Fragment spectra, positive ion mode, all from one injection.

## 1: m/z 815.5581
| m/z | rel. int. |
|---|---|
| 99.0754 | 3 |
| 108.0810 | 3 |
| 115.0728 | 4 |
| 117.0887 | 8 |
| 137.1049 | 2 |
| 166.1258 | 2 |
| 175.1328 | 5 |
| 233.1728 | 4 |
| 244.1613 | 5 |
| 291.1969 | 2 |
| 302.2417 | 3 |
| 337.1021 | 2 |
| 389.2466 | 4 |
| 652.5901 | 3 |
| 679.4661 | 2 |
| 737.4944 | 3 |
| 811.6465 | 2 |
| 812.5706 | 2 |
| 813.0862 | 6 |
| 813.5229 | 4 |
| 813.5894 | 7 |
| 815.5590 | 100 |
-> Composition C46H81NaO8P+; not identified further. Another ion of the same compound would help confirm this. tR 6.3 min.

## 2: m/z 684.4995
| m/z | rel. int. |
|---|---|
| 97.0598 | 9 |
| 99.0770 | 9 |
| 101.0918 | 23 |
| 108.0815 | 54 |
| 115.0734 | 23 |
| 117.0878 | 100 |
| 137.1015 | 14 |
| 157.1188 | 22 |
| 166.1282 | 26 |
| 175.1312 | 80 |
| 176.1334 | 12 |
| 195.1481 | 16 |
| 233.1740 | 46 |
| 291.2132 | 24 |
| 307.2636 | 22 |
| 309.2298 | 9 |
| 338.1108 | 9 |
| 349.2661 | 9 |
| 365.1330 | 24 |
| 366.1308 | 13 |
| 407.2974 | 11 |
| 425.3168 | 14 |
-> Fragments with one fitting formula: 108.0815 C7H10N+. No confident formula. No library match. tR 6.6 min.

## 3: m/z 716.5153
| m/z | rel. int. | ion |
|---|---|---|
| 81.0264 | 11 |  |
| 101.0939 | 20 | C6H13O+ |
| 115.1072 | 76 |  |
| 116.1111 | 11 |  |
| 117.0874 | 35 |  |
| 173.1525 | 100 | C10H21O2+ |
| 174.1528 | 14 |  |
| 175.1297 | 44 |  |
| 185.1313 | 31 | C14H17+ |
| 214.1556 | 70 |  |
| 231.1929 | 30 | C13H27O3+ |
| 233.1740 | 33 | C12H25O4+ |
| 243.1756 | 33 |  |
| 272.1986 | 39 | C18H26NO+ |
| 289.2318 | 10 |  |
| 301.2227 | 15 |  |
| 301.7160 | 11 |  |
| 313.1967 | 11 | C17H29O5+ |
| 330.2407 | 12 | C21H32NO2+ |
| 429.2761 | 12 |  |
| 713.5534 | 32 |  |
| 714.5525 | 20 |  |
-> Ion formula probably C35H74NO13+. This spectrum alone may not be enough to confirm it. tR 7.0 min.

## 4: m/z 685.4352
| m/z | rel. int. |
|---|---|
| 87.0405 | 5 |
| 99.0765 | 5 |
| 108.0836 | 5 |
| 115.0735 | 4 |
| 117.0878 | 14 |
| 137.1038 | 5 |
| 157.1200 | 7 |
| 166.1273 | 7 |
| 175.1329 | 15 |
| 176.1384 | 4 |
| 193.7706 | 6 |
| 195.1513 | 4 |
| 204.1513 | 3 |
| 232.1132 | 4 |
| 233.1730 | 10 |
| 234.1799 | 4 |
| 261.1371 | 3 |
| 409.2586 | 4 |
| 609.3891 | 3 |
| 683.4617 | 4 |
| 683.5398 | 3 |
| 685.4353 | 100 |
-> Composition C42H63NaO4P+; not identified further. Another ion of the same compound would help confirm this. tR 6.4 min.

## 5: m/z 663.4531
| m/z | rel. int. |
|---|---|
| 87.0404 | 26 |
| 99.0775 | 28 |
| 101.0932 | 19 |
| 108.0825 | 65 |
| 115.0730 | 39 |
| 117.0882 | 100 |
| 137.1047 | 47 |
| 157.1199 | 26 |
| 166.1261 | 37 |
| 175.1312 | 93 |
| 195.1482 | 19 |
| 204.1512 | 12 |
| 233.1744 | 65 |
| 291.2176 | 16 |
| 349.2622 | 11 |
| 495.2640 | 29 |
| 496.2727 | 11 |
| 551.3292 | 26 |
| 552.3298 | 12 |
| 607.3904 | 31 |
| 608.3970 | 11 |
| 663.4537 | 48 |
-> Composition C42H64O4P+; not identified further. A better scan would help confirm this. Much of the strong signal is not assigned to this ion. tR 6.3 min.

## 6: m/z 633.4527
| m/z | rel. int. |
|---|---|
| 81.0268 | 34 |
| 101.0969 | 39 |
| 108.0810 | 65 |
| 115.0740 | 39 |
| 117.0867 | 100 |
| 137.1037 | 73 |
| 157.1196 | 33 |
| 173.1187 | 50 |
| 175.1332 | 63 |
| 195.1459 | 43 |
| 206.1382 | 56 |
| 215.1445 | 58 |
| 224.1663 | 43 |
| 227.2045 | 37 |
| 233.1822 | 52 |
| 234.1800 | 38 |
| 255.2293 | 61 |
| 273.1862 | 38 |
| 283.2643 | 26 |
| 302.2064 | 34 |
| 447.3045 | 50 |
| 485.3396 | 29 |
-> Fragments with one fitting formula: 108.0810 C7H10N+, 101.0969 C6H13O+. No confident formula. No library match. tR 7.3 min.

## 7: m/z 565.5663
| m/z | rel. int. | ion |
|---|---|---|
| 100.1091 | 3 |  |
| 118.9393 | 3 |  |
| 148.1093 | 4 | C10H14N+ |
| 173.1180 | 3 |  |
| 266.2543 | 4 |  |
| 267.0302 | 3 |  |
| 281.2922 | 10 | C18H37N2+ |
| 282.2806 | 77 |  |
| 283.2923 | 18 |  |
| 284.2825 | 4 |  |
| 299.3046 | 15 | C18H39N2O+ |
| 300.2836 | 4 |  |
| 309.3317 | 8 |  |
| 310.3113 | 76 | C20H40NO+ |
| 311.3159 | 24 |  |
| 311.3540 | 3 |  |
| 327.3376 | 27 | C20H43N2O+ |
| 328.3411 | 4 |  |
| 349.1455 | 3 |  |
| 534.5249 | 3 | C35H68NO2+ (CH5N lost) |
| 537.6101 | 3 |  |
| 565.5647 | 100 | C36H73N2O2+ precursor |
-> Composition C36H73N2O2+; not identified further. tR 7.3 min.

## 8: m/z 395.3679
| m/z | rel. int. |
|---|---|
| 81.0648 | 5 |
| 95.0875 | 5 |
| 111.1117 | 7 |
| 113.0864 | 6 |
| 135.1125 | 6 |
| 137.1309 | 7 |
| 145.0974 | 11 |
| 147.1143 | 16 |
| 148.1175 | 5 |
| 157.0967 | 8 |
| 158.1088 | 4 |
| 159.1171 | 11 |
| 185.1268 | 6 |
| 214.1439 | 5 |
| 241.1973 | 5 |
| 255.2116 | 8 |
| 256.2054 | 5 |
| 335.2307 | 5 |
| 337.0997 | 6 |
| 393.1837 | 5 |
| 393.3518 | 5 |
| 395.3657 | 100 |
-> Ion formula probably C29H47+. A better scan would help confirm this. tR 6.5 min.

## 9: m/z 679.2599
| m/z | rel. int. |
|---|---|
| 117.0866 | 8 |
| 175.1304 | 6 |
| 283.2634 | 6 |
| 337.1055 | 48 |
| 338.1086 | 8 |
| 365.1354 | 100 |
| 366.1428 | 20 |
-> No confident formula. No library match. tR 7.0 min.

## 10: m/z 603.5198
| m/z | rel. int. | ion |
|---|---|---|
| 99.0775 | 5 |  |
| 115.0718 | 4 |  |
| 117.0882 | 5 |  |
| 193.7719 | 7 |  |
| 194.1126 | 5 |  |
| 203.0905 | 5 | C9H15O5+ |
| 227.2011 | 100 | C14H27O2+ |
| 228.2042 | 17 |  |
| 229.2136 | 5 | C14H29O2+ |
| 233.1734 | 5 | C12H25O4+ |
| 267.1789 | 5 | C12H27O6+ |
| 286.8640 | 4 |  |
| 319.1826 | 4 |  |
| 328.1868 | 4 |  |
| 342.2178 | 5 |  |
| 357.1976 | 4 |  |
| 389.2624 | 4 |  |
| 409.2666 | 4 |  |
| 467.8061 | 5 |  |
| 496.3269 | 5 |  |
| 505.3335 | 7 |  |
| 601.4819 | 17 |  |
-> Ion C35H71O7+, likely [M+H]+ of C35H70O7; structure open. A better scan would help confirm this. tR 6.9 min.
Chance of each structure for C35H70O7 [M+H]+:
  CCCCCCCCCCCCCOCCOCCOCCOCCOCCOC(=O)CCCCCCCCCCC (0.45)
  something else (0.55)

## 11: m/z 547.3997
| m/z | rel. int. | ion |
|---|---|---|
| 99.0732 | 3 |  |
| 108.0858 | 3 |  |
| 113.1295 | 4 |  |
| 126.0789 | 3 |  |
| 137.0212 | 3 |  |
| 193.0101 | 16 | C9H5O5+ |
| 201.0001 | 3 |  |
| 211.0293 | 6 |  |
| 298.1570 | 3 |  |
| 305.1394 | 100 | C17H21O5+ |
| 306.1427 | 21 |  |
| 307.1435 | 5 |  |
| 309.8546 | 4 |  |
| 323.1505 | 15 |  |
| 324.1512 | 5 |  |
| 325.1559 | 6 |  |
| 337.0998 | 3 |  |
| 363.2146 | 4 |  |
| 545.3542 | 4 |  |
-> Ion C33H55O6+, likely [M+H]+ of C33H54O6; structure open. tR 7.2 min.
Chance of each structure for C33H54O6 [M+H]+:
  Tris(2-ethylhexyl)trimellitate, CCCCC(CC)COC(=O)c1ccc(C(=O)OCC(CC)CCCC)c(C(=O)OCC(CC)CCCC)c1 (0.30)
  trioctyl benzene-1,2,4-tricarboxylate, CCCCCCCCOC(=O)c1ccc(C(=O)OCCCCCCCC)c(C(=O)OCCCCCCCC)c1 (0.14)
  tris(6-methylheptyl) benzene-1,2,4-tricarboxylate, CC(C)CCCCCOC(=O)c1ccc(C(=O)OCCCCCC(C)C)c(C(=O)OCCCCCC(C)C)c1 (0.09)
  trioctan-2-yl benzene-1,2,4-tricarboxylate, CCCCCCC(C)OC(=O)c1ccc(C(=O)OC(C)CCCCCC)c(C(=O)OC(C)CCCCCC)c1 (0.04)
  something else (0.43)

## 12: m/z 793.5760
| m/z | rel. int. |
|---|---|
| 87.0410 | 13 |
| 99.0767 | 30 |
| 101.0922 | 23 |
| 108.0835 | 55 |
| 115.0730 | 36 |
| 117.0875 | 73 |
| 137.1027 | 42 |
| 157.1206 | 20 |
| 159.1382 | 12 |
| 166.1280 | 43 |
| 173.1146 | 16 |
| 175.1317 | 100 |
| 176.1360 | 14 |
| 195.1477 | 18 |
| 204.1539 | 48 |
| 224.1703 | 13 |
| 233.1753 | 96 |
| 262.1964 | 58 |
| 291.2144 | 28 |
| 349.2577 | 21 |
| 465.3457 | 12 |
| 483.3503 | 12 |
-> Ion formula probably C44H83NaO8P+. Another ion of the same compound would help confirm this. tR 6.3 min.

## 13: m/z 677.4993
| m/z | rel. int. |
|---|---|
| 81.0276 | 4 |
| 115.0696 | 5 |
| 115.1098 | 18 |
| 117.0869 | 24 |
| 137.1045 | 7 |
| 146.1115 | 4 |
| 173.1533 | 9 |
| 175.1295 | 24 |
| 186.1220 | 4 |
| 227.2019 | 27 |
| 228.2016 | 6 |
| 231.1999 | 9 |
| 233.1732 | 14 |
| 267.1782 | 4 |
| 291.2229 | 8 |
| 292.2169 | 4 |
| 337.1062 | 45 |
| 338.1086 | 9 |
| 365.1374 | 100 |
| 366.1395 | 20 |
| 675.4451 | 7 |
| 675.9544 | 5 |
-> Ion formula probably C37H70N2NaO7+. A better scan would help confirm this. tR 6.6 min.

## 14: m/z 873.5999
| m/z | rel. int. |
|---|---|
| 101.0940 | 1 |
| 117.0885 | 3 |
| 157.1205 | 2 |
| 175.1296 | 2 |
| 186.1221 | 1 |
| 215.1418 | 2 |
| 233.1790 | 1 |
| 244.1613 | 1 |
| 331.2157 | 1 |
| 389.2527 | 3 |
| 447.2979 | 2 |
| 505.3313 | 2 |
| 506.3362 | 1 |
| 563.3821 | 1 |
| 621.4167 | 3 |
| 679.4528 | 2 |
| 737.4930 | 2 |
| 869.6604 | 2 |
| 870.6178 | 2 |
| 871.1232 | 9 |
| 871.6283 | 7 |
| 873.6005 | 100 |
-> No confident formula. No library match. tR 6.7 min.

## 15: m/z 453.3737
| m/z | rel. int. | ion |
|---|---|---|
| 95.0810 | 19 |  |
| 123.1124 | 7 |  |
| 133.0985 | 11 |  |
| 137.1329 | 11 | C10H17+ |
| 163.1451 | 7 |  |
| 177.1627 | 10 | C13H21+ |
| 179.1763 | 12 | C13H23+ |
| 189.1623 | 16 | C14H21+ |
| 191.1765 | 16 | C14H23+ |
| 203.1787 | 39 | C15H23+ |
| 204.1802 | 7 |  |
| 217.1950 | 7 | C16H25+ |
| 263.1998 | 17 | C17H27O2+ (C14H22 lost) |
| 270.2274 | 8 |  |
| 273.1850 | 10 | C18H25O2+ (C13H24 lost) |
| 301.2243 | 8 |  |
| 303.2364 | 15 |  |
| 393.3494 | 30 | C29H45+ (C2H4O2 lost) |
| 393.3824 | 7 |  |
| 394.3535 | 11 |  |
| 421.3688 | 7 |  |
| 453.3748 | 100 | C31H49O2+ precursor |
-> Ion formula probably C31H49O2+. tR 6.4 min.
Chance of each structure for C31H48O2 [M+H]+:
  COC(=O)C12CCC(C)(C)CC1C1=CCC3C4(C)CC=CC(C)(C)C4CCC3(C)C1(C)CC2 (0.31)
  COC(=O)C12CCC(C)(C)CC1C1=CCC3C4(C)CCC(C)C(C)=C4CCC3(C)C1(C)CC2 (0.12)
  CC1(C)CCC2(C(=O)CO)CCC3(C)C(=CCC4C5(C)CC=CC(C)(C)C5CCC43C)C2C1 (0.05)
  something else (0.52)

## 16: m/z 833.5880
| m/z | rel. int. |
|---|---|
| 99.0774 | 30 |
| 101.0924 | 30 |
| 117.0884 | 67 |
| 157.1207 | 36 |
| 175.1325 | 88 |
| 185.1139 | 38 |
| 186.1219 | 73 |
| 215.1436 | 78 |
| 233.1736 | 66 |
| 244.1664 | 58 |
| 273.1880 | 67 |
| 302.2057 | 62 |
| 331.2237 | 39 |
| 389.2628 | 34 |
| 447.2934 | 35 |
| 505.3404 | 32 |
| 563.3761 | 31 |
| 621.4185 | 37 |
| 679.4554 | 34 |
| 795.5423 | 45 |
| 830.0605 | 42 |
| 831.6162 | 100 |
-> Ion formula probably C48H83NO8P+. What was isolated is the M+1 isotope of that ion. tR 6.5 min.

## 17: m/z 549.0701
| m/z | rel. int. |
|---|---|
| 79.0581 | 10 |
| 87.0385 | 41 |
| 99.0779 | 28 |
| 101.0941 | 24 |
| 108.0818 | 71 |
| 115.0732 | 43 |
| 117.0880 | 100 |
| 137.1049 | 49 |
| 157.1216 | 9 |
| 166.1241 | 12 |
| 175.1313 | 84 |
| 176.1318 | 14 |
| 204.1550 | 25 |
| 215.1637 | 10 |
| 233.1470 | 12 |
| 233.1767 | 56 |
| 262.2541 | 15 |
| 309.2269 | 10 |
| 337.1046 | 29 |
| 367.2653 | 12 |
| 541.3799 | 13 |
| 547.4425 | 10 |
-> No confident formula. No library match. tR 6.6 min.

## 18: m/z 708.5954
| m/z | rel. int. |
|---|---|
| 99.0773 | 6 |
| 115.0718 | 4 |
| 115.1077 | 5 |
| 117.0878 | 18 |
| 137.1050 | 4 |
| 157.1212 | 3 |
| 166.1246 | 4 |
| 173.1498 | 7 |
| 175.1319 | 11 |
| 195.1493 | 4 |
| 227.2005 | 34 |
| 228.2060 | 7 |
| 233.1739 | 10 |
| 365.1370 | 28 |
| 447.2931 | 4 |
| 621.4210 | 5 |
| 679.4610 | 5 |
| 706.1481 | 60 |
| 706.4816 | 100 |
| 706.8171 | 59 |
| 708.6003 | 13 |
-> Ion formula probably C39H82NO9+. Much of the strong signal is not assigned to this ion. tR 6.8 min.

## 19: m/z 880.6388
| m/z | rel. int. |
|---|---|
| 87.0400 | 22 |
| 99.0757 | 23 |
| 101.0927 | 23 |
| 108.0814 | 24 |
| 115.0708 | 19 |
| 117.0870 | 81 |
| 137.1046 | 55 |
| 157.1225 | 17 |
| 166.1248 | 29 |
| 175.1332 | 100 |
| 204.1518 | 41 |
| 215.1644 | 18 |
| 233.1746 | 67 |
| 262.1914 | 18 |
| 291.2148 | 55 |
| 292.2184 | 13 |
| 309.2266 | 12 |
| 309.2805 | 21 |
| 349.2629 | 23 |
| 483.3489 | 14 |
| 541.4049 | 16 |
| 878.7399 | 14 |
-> Fragments with one fitting formula: 108.0814 C7H10N+. No confident formula. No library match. tR 6.8 min.

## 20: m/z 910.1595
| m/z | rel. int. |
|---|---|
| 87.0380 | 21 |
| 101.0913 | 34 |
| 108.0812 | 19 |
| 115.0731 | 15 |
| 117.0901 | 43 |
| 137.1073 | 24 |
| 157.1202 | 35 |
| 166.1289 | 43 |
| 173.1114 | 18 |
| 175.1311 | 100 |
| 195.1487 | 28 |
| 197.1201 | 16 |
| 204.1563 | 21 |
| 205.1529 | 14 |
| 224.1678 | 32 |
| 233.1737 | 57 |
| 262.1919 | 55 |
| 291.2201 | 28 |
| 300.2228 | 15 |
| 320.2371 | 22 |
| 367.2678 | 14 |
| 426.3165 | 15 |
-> Fragments with one fitting formula: 137.1073 C8H13N2+, 108.0812 C7H10N+. No confident formula. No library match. tR 7.1 min.

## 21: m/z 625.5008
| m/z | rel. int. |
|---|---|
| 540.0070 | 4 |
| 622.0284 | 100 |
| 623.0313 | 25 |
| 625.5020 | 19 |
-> Composition C35H70NaO7+; not identified further. Another ion of the same compound would help confirm this. Much of the strong signal is not assigned to this ion. tR 6.9 min.

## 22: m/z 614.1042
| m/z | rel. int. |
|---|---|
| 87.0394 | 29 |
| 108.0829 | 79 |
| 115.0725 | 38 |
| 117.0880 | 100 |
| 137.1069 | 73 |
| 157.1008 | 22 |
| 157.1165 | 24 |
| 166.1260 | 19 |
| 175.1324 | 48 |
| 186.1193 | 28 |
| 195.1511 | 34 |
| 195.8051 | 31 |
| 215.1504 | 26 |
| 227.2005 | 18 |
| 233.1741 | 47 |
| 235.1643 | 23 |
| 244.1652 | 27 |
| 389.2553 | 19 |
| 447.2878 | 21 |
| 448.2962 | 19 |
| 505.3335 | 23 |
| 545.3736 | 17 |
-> Fragments with one fitting formula: 157.1008 C12H13+, 137.1069 C8H13N2+. No confident formula. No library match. tR 7.1 min.

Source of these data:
Species: Homo sapiens
Mass spectrometer: maXis
Sample: material: skin; clinical group: healthy
Dataset: DrugMetabolism
